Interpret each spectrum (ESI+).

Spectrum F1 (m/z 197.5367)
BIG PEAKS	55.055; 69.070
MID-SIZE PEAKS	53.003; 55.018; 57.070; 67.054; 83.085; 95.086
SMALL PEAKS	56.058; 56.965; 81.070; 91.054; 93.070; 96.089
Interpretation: No confident match or formula. Retention time: 702 s.

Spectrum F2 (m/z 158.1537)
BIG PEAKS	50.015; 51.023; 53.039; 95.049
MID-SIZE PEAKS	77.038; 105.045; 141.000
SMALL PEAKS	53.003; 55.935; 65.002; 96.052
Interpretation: Unassigned. Retention time: 702 s.

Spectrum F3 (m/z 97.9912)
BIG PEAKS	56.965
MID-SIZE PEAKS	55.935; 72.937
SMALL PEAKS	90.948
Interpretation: Likely inorganic or metal-containing ion. (p = 0.80). Retention time: 702 s.

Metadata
Species: Homo sapiens
Mass spectrometer: Q Exactive
Material: plasma
Clinical group: first episode psychosis
Title: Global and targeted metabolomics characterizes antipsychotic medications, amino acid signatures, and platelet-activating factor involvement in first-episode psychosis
